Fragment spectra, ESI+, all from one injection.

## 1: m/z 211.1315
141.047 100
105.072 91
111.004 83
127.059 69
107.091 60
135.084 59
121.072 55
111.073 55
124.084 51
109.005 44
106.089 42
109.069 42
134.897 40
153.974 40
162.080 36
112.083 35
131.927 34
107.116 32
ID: Unassigned. RT = 23.1 min

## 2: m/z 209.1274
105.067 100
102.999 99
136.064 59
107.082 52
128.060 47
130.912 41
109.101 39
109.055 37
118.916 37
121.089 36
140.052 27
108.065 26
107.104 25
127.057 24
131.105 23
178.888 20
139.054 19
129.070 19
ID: Possibly a dimer of the ion at 105.067. Fragments with one fitting formula: 109.101 C8H13+. RT = 23.1 min

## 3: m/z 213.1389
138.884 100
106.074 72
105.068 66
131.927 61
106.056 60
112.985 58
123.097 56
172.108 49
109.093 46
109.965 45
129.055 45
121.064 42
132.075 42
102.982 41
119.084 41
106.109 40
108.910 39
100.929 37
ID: Tentative composition C14H17N2+. This spectrum alone may not be enough to confirm it. Much of the strong signal is not assigned to this ion. RT = 23.2 min

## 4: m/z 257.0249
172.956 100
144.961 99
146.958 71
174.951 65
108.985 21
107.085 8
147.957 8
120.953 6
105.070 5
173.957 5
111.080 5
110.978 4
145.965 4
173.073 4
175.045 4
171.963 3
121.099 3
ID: Likely inorganic or metal-containing ion. (p = 0.80). RT = 23.2 min

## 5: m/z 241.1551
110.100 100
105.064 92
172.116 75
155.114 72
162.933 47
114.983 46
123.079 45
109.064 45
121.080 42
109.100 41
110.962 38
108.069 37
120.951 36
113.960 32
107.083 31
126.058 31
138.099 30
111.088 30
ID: Tentative composition C12H21N2O3+. This scan alone may not settle the call. Much of the strong signal is not assigned to this ion. RT = 23.3 min

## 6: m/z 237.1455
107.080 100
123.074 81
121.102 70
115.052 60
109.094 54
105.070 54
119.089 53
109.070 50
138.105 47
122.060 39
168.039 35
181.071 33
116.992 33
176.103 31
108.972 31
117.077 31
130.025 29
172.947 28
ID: Unknown. RT = 23.4 min

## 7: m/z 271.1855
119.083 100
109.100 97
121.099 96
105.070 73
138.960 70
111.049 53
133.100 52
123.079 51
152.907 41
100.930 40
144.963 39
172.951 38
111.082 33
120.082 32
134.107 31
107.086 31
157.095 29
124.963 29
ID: No annotation. RT = 23.5 min

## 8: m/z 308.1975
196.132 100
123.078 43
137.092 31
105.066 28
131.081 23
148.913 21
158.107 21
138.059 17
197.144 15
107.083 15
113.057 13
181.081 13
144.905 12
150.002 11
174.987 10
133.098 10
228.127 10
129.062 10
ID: Fragments with one fitting formula: 133.098 C5H13N2O2+, 105.066 C3H9N2O2+. RT = 23.5 min

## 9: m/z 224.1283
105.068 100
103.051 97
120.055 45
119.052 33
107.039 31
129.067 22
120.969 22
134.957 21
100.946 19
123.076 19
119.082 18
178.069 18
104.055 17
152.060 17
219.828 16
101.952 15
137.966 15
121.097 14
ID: Tentative composition C12H18NO3+. Much of the strong signal is not assigned to this ion. RT = 23.5 min

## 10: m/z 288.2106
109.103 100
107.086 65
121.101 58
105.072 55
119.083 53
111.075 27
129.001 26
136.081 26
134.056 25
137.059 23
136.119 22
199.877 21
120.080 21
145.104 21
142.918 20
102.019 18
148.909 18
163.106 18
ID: No confident match or formula. RT = 23.5 min

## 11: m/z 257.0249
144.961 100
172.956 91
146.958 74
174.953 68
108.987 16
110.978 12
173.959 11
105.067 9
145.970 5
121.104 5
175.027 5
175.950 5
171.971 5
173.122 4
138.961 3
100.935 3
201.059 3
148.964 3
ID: Likely inorganic or metal-containing ion. (p = 0.80). RT = 23.7 min

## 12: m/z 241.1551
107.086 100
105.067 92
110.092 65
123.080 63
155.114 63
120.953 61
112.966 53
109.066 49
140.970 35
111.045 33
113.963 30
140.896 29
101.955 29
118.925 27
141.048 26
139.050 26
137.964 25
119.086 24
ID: Tentative composition C12H21N2O3+. This scan alone may not settle the call. Much of the strong signal is not assigned to this ion. RT = 23.8 min

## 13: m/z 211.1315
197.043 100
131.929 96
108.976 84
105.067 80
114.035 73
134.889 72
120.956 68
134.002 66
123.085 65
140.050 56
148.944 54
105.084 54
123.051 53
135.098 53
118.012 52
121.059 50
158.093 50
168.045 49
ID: Fragments with one fitting formula: 158.093 C6H12N3O2+. RT = 23.8 min

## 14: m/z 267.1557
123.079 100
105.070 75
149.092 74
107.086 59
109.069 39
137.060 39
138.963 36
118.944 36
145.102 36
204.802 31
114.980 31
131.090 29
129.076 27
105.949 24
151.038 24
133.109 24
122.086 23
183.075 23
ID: Fragments with one fitting formula: 149.092 C5H13N2O3+. RT = 23.8 min

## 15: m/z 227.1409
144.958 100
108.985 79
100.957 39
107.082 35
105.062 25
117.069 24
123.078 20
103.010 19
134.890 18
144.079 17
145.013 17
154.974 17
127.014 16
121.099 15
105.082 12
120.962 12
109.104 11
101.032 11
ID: Fragments with one fitting formula: 107.082 C3H11N2O2+. RT = 23.8 min

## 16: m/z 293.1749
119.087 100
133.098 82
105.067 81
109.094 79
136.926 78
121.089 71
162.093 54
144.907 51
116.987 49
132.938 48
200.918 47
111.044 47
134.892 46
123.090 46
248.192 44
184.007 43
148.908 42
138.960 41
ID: Fragments with one fitting formula: 111.044 C6H7O2+. RT = 23.9 min

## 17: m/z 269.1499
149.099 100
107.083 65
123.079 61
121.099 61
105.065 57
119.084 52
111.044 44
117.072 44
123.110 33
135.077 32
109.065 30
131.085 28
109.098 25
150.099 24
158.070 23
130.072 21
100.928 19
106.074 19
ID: Tentative composition C13H21N2O4+. RT = 23.9 min

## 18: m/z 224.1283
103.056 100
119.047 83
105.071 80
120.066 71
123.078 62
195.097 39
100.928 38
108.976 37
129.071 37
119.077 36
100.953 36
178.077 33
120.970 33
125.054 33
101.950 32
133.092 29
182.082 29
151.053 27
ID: Tentative composition C12H18NO3+. Much of the strong signal is not assigned to this ion. RT = 24.0 min

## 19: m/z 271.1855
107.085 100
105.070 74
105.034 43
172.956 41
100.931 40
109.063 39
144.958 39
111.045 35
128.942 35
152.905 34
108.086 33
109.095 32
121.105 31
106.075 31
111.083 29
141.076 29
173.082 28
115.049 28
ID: Not annotated. RT = 24.0 min

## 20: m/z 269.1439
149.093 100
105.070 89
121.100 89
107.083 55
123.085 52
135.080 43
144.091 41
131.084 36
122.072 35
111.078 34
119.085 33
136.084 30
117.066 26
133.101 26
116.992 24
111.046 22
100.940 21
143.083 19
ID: Fragments with one fitting formula: 117.066 C4H9N2O2+. RT = 24.0 min

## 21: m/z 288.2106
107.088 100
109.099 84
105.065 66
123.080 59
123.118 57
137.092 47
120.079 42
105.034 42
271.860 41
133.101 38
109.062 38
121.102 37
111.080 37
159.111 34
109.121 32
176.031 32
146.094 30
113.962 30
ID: No annotation. RT = 24.0 min

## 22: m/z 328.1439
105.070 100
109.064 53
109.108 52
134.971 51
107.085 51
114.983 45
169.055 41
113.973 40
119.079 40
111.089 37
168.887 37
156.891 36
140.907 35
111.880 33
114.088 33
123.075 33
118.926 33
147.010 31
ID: Fragments with one fitting formula: 105.070 C8H9+. RT = 24.1 min

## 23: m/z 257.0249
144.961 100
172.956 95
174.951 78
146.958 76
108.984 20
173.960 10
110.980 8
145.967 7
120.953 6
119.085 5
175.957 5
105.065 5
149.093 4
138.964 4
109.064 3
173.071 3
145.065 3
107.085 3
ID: Likely inorganic or metal-containing ion. (p = 0.80). RT = 24.1 min

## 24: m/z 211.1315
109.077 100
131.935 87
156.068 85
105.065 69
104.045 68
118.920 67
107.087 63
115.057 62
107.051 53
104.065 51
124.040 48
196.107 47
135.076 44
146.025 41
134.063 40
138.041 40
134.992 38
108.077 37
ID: No annotation. RT = 24.2 min

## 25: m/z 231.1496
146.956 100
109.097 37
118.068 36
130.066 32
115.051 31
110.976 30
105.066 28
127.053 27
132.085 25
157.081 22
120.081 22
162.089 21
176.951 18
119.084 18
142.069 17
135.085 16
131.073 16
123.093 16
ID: Fragments with one fitting formula: 120.081 C8H10N+. RT = 24.3 min

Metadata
Listed for the study as a whole: rat, mouse
Acquired on: 6530 QTOF/MS
Preparation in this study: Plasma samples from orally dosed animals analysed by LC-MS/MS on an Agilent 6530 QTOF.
Sample metadata: material: plasma; time: 4 h
Project: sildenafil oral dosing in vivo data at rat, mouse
